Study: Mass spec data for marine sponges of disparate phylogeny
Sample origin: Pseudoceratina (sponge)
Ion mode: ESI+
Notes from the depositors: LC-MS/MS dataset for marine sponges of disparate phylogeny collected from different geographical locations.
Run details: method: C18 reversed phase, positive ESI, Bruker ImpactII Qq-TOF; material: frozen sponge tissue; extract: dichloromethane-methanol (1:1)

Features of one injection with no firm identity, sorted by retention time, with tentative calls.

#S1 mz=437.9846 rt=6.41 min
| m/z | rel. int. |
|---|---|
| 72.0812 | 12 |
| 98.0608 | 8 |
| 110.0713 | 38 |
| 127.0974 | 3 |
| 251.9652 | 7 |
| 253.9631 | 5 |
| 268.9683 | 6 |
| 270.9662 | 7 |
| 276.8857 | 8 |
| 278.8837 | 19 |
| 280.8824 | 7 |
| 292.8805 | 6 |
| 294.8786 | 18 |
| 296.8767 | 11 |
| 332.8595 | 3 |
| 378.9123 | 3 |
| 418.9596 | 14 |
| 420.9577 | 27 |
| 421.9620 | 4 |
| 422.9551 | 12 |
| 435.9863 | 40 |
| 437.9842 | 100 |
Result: Reads as inorganic or metal-containing ion.

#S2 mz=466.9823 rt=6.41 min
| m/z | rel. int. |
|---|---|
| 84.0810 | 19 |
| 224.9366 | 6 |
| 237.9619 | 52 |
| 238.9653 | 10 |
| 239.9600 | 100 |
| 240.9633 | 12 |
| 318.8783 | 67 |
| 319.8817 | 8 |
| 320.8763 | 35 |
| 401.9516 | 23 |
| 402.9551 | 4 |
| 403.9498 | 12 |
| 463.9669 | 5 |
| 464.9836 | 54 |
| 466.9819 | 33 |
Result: Reads as inorganic or metal-containing ion.

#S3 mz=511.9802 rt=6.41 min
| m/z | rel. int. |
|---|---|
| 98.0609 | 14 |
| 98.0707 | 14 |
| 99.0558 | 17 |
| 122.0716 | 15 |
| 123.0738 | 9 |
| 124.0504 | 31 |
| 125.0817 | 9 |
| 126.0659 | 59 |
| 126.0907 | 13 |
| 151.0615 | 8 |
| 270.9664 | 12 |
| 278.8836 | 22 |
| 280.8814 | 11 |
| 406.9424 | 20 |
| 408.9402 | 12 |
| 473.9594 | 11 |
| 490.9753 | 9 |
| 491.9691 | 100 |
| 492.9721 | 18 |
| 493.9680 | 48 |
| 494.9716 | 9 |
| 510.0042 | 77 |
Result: Fragments with one fitting formula: 151.0615 C6H7N4O+, 126.0659 C5H8N3O+, 125.0817 C5H9N4+, 124.0504 C5H6N3O+, 122.0716 C6H8N3+.

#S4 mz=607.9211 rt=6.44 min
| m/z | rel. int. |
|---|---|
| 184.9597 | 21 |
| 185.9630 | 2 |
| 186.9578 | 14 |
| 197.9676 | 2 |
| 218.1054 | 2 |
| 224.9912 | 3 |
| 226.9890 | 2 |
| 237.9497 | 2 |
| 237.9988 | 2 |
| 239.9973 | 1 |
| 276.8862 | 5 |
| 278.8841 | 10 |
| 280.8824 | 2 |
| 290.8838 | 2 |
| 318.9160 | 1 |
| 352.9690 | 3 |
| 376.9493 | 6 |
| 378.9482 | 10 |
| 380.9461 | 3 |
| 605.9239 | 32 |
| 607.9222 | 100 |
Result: Reads as inorganic or metal-containing ion.

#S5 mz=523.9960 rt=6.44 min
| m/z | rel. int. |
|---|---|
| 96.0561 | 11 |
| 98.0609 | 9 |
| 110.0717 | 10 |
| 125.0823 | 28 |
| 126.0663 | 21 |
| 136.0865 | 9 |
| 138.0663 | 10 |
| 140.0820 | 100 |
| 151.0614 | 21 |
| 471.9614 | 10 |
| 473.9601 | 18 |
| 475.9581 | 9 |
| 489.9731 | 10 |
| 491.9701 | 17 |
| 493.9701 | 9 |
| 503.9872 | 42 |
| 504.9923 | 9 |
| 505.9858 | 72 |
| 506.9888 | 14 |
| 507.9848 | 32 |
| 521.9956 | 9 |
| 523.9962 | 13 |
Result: Losses from the precursor: H2O to 505.9858, CH4O to 491.9701. Fragments with one fitting formula: 151.0614 C6H7N4O+, 140.0820 C6H10N3O+, 138.0663 C6H8N3O+, 136.0865 C7H10N3+, 126.0663 C5H8N3O+, 125.0823 C5H9N4+, 110.0717 C5H8N3+, 96.0561 C4H6N3+.

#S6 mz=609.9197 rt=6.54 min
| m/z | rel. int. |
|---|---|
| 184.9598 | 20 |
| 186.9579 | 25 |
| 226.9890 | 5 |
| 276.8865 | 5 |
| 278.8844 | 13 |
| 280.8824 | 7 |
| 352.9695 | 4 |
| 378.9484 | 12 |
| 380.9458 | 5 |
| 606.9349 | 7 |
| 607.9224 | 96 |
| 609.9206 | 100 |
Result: Reads as inorganic or metal-containing ion.

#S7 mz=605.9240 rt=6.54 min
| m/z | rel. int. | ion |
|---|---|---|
| 110.0719 | 3 | C5H8N3+ |
| 132.1021 | 7 | C6H14NO2+ |
| 133.0525 | 3 |  |
| 184.9599 | 47 | C7H6BrO+ |
| 186.9579 | 20 |  |
| 197.9680 | 6 | C8H7BrO+• |
| 218.1054 | 4 |  |
| 224.9914 | 7 | C10H10BrO+ |
| 226.9890 | 4 |  |
| 237.9494 | 3 | C9H5BrNO2+ |
| 237.9997 | 5 |  |
| 276.8862 | 19 |  |
| 278.8846 | 17 |  |
| 290.8840 | 4 |  |
| 316.9181 | 3 |  |
| 318.9144 | 4 |  |
| 350.9708 | 7 | C11H17Br2N2O+ |
| 352.9693 | 6 |  |
| 376.9501 | 16 | C12H15Br2N2O2+ |
| 378.9487 | 16 |  |
| 604.0308 | 4 |  |
| 605.9242 | 100 | C20H23Br3N3O4+ (precursor) |
Result: [M+H]+ of C20H22Br3N3O4; best candidate, uncertain: NCCCOc1c(Br)cc(CCNC(=O)C(Cc2ccc(O)c(Br)c2)=NO)cc1Br. Likely class: Phenol ethers.
Chance of each structure for C20H22Br3N3O4 [M+H]+: 68% NCCCOc1c(Br)cc(CCNC(=O)C(Cc2ccc(O)c(Br)c2)=NO)cc1Br; 3% NCCc1cc(Br)c(OCCCNC(=O)C(Cc2ccc(O)c(Br)c2)=NO)c(Br)c1 (in silico); 29% not listed

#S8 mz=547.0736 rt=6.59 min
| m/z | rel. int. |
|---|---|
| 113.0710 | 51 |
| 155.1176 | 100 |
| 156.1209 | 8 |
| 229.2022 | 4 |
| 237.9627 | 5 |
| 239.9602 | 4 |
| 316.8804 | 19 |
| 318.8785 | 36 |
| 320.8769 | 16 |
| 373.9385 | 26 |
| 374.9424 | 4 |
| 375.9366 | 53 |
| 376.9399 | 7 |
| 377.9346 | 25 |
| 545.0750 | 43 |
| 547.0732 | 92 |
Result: Fragments with one fitting formula: 155.1176 C8H15N2O+, 113.0710 C5H9N2O+.
